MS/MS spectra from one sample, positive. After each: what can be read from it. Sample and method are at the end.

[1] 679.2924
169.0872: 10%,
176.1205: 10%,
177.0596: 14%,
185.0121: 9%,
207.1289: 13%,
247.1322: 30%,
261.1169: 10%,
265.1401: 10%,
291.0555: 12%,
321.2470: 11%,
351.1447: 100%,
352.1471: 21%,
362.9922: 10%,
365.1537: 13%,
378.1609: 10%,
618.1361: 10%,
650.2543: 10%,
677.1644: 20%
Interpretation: Best ion formula, uncertain: C32H48NaO14+. Confidence 0.58. It comes off at 2.7 min.
Peak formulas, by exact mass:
  m/z 169.0872 C9H13O3+
  m/z 265.1401 C13H22NaO4+
  m/z 291.0555 C7H15O12+
  m/z 351.1447 C18H23O7+

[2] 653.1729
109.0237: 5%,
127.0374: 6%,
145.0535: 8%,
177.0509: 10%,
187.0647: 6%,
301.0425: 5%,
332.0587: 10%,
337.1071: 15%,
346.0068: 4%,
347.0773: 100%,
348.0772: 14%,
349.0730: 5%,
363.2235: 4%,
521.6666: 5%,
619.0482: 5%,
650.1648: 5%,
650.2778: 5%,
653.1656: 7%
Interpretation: Best ion formula, uncertain: C29H33O17+. Confidence 0.60. It comes off at 3.0 min.
Peak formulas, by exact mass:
  m/z 127.0374 C6H7O3+
  m/z 301.0425 C8H13O12+
  m/z 337.1071 C20H17O5+
  m/z 347.0773 C17H15O8+
  m/z 653.1656 C29H33O17+ precursor

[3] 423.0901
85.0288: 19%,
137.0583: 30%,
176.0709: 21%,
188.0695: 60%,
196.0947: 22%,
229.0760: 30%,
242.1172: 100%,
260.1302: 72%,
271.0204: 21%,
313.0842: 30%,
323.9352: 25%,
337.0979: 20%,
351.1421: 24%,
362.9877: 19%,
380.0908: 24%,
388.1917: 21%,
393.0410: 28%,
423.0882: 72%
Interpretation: Best ion formula, uncertain: C17H20NaO11+. This scan alone may not settle the call. It comes off at 2.5 min.

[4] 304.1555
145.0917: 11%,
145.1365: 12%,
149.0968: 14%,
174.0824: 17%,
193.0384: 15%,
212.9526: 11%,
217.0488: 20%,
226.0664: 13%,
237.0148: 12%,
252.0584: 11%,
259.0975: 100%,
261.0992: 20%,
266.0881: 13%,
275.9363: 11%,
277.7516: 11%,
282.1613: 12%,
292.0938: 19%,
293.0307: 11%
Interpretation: Best ion formula, uncertain: C17H22NO4+. This scan alone may not settle the call. It comes off at 2.9 min.

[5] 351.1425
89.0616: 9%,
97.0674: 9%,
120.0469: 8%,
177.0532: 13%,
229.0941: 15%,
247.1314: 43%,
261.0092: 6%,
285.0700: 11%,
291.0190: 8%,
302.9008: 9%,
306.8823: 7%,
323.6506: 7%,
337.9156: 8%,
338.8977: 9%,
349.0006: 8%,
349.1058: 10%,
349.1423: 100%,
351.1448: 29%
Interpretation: Best ion formula, uncertain: C16H24NaO7+. Another ion of the same compound would help confirm this. Much of the strong signal is not assigned to this ion. It comes off at 3.2 min.

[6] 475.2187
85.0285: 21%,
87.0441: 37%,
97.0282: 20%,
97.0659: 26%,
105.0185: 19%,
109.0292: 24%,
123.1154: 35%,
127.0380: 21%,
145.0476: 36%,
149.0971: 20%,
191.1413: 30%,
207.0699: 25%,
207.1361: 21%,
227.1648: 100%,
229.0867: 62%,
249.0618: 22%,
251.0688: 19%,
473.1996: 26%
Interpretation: Best ion formula, uncertain: C22H35O11+. This scan alone may not settle the call. Confidence 0.80. It comes off at 2.7 min.
Peak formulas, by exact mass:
  m/z 85.0285 C4H5O2+
  m/z 87.0441 C4H7O2+
  m/z 97.0282 C5H5O2+
  m/z 97.0659 C6H9O+
  m/z 105.0185 C3H5O4+
  m/z 109.0292 C6H5O2+
  m/z 123.1154 C9H15+
  m/z 127.0380 C6H7O3+
  m/z 149.0971 C10H13O+
  m/z 191.1413 C13H19O+
  m/z 207.1361 C13H19O2+
  m/z 227.1648 C13H23O3+
  m/z 229.0867 C14H13O3+
  m/z 249.0618 C9H13O8+
  m/z 251.0688 C16H11O3+

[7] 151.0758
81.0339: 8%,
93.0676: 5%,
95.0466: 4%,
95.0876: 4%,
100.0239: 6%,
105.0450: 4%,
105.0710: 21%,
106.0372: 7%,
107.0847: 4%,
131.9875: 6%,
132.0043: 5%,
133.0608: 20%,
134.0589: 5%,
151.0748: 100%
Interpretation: Ion C9H11O2+, likely [M+H]+ of C9H10O2; structure open. It comes off at 2.6 min.

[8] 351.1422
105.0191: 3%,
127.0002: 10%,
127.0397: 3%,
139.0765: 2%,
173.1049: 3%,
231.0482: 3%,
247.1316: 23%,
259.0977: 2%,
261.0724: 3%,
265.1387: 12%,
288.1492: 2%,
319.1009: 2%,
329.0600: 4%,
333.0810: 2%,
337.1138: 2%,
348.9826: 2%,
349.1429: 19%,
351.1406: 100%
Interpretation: Ion C16H24NaO7+, likely [M+Na]+ of C16H24O7; structure open. This scan alone may not settle the call. Confidence 0.89. It comes off at 2.6 min.
Peak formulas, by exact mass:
  m/z 105.0191 C3H5O4+
  m/z 127.0002 C3H4NaO4+
  m/z 127.0397 C6H7O3+
  m/z 139.0765 C8H11O2+
  m/z 259.0977 C15H15O4+ (CH9NaO3 lost)
  m/z 261.0724 C12H14NaO5+ (C4H10O2 lost)
  m/z 265.1387 C13H22NaO4+ (C3H2O3 lost)
  m/z 351.1406 C16H24NaO7+ precursor

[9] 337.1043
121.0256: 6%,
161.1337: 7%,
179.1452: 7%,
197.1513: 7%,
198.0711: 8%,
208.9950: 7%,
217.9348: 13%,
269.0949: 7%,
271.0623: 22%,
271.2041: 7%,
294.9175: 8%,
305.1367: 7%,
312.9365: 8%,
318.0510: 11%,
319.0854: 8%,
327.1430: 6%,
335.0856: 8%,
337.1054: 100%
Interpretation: Best ion formula, uncertain: C18H18NaO5+. This scan alone may not settle the call. It comes off at 2.7 min.

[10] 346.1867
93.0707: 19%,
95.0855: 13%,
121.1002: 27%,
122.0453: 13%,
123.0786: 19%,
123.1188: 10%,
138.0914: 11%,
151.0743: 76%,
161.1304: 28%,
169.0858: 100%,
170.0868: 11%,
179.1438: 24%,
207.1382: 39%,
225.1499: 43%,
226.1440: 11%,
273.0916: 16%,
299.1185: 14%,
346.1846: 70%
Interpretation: Best ion formula, uncertain: C16H28NO7+. Confidence 0.80. It comes off at 2.6 min.
Peak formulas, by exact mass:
  m/z 93.0707 C7H9+
  m/z 95.0855 C7H11+
  m/z 121.1002 C9H13+
  m/z 122.0453 C3H8NO4+
  m/z 138.0914 C8H12NO+
  m/z 151.0743 C9H11O2+
  m/z 169.0858 C9H13O3+
  m/z 179.1438 C12H19O+
  m/z 207.1382 C13H19O2+
  m/z 225.1499 C13H21O3+
  m/z 226.1440 C12H20NO3+
  m/z 346.1846 C16H28NO7+ precursor

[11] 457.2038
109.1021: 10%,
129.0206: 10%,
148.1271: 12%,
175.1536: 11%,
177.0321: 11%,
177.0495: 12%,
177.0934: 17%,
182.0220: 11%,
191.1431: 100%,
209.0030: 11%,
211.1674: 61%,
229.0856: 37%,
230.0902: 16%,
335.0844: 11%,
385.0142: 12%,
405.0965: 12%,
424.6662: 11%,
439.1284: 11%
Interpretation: Ion C22H33O10+, likely [M+H]+ of C22H32O10; structure open. This scan alone may not settle the call. Confidence 0.79. It comes off at 3.3 min.
Structure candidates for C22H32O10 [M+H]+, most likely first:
  CC1=CC(=O)CC(C)(C)C1C=CC(C)OC1OC(COC(=O)CC(=O)O)C(O)C(O)C1O (in silico): 12%
  something else: 88%
Peak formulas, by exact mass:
  m/z 109.1021 C8H13+
  m/z 191.1431 C13H19O+
  m/z 211.1674 C13H23O2+
  m/z 229.0856 C14H13O3+

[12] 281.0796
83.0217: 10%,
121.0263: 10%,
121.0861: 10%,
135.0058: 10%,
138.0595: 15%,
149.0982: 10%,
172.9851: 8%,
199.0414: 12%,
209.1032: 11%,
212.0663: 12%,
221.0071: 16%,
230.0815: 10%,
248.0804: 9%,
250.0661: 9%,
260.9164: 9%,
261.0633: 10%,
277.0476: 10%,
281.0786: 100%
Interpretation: Best ion formula, uncertain: C15H14NaO4+. Another ion of the same compound would help confirm this. It comes off at 2.7 min.

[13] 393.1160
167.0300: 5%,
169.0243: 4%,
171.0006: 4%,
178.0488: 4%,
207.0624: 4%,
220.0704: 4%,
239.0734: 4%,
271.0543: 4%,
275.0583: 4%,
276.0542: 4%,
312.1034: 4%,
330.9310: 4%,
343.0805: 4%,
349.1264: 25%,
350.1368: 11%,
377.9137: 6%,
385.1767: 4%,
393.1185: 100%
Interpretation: Best ion formula, uncertain: C17H22NaO9+. This scan alone may not settle the call. It comes off at 2.6 min.

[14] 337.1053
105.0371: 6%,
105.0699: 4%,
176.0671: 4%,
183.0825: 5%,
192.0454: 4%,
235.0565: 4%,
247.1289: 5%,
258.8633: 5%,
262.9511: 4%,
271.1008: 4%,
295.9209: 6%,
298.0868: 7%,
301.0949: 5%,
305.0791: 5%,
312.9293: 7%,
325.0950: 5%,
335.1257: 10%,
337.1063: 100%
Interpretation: Best ion formula, uncertain: C18H18NaO5+. Another ion of the same compound would help confirm this. It comes off at 3.1 min.

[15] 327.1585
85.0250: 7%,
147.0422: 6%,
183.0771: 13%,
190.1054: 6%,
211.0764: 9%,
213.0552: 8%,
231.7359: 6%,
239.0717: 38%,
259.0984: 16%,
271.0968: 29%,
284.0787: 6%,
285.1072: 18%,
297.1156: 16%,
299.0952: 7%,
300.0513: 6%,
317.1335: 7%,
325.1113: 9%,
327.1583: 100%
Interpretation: Best ion formula, uncertain: C20H23O4+. It comes off at 3.1 min.

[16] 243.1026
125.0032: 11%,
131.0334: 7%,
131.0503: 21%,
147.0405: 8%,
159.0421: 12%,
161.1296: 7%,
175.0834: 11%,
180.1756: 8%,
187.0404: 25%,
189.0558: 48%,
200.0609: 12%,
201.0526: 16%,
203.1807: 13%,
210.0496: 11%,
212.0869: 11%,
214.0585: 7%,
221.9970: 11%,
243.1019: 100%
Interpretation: Ion C15H15O3+, likely [M+H]+ of C15H14O3; structure open. It comes off at 3.0 min.

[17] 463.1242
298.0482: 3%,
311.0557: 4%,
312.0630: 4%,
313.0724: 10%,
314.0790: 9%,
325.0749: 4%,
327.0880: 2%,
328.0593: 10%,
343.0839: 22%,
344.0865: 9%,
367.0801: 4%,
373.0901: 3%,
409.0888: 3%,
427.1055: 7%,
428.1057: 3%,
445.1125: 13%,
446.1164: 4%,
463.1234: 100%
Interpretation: Composition C22H23O11+; not identified further. This scan alone may not settle the call. Confidence 0.96. It comes off at 2.5 min.
Peak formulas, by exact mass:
  m/z 311.0557 C17H11O6+
  m/z 313.0724 C17H13O6+
  m/z 325.0749 C11H17O11+
  m/z 327.0880 C18H15O6+
  m/z 343.0839 C18H15O7+
  m/z 367.0801 C20H15O7+ (C2H8O4 lost)
  m/z 373.0901 C19H17O8+ (C3H6O3 lost)
  m/z 409.0888 C22H17O8+ (3 H2O lost)
  m/z 427.1055 C22H19O9+ (2 H2O lost)
  m/z 445.1125 C22H21O10+ (H2O lost)
  m/z 463.1234 C22H23O11+ precursor

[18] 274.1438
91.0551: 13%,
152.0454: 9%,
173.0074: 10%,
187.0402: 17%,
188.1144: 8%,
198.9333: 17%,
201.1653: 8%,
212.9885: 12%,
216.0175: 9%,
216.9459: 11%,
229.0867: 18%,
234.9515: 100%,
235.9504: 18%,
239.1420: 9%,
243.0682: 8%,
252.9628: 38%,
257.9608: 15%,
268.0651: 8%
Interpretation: Best ion formula, uncertain: C16H20NO3+. This scan alone may not settle the call. Much of the strong signal is not assigned to this ion. It comes off at 3.5 min.

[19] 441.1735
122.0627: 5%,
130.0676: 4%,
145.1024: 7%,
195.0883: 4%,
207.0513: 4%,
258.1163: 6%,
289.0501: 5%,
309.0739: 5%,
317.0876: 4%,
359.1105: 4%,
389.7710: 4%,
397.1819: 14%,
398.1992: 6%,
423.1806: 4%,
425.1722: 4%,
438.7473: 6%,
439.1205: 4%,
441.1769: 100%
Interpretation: Best ion formula, uncertain: C19H30NaO10+. This scan alone may not settle the call. It comes off at 2.6 min.

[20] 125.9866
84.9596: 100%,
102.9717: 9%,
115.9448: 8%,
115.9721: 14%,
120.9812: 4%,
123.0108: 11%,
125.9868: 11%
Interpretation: Probably not a sample metabolite as such: calcium adduct ion, CaC3H4NO2+. Confidence 0.65. It comes off at 3.2 min.

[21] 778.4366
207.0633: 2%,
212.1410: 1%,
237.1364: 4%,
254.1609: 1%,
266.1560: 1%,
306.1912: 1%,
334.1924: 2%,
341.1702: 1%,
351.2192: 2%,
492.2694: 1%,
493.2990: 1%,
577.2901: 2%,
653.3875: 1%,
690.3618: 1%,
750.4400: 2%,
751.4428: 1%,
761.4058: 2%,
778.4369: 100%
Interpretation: Neutral losses: NH3 to 761.4058, CO to 750.4400. It comes off at 3.0 min.

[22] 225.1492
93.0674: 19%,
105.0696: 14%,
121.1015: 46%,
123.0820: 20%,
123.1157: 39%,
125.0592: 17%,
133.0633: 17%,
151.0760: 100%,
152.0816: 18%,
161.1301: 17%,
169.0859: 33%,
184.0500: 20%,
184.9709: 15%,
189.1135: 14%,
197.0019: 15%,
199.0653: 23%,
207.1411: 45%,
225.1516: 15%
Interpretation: Composition C13H21O3+; not identified further. It comes off at 2.6 min.

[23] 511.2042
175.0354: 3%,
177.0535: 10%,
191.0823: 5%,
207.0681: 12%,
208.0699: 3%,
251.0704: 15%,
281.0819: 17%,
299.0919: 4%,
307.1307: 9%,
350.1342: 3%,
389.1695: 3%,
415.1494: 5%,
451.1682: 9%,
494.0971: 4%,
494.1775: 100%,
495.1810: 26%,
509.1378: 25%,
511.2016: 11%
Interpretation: Tentative formulas, best first: C22H31N4O10+ (86% of fragment height); C23H35N4O5S2+ (86% of fragment height). Neutral losses: NH3 to 494.1775. It comes off at 3.0 min.

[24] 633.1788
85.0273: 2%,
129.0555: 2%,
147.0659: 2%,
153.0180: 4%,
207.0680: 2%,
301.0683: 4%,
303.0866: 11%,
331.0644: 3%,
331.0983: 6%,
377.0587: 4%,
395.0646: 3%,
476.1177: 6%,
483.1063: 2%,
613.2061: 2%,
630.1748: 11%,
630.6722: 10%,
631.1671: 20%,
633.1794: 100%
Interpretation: Composition C28H34NaO15+; not identified further. Confidence 1.00. It comes off at 2.8 min.
Peak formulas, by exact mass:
  m/z 129.0555 C6H9O3+
  m/z 147.0659 C6H11O4+
  m/z 153.0180 C7H5O4+
  m/z 303.0866 C16H15O6+
  m/z 377.0587 C10H17O15+
  m/z 633.1794 C28H34NaO15+ precursor

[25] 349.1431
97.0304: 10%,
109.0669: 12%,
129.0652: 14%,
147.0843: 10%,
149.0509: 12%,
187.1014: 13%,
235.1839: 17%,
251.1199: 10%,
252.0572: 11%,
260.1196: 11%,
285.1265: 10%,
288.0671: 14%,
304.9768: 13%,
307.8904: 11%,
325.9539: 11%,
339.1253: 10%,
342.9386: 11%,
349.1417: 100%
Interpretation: Best ion formula, uncertain: C20H22NaO4+. Another ion of the same compound would help confirm this. It comes off at 3.3 min.

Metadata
Species: Citrus sinensis
MS platform: maXis 4G
Preparation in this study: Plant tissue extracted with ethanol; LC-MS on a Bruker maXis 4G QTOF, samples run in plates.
Hlb disease rating: 4
Material: Leaf
Genotype: rootstock: Sour Orange
Strain: Parson Brown
Health: Sick
Title: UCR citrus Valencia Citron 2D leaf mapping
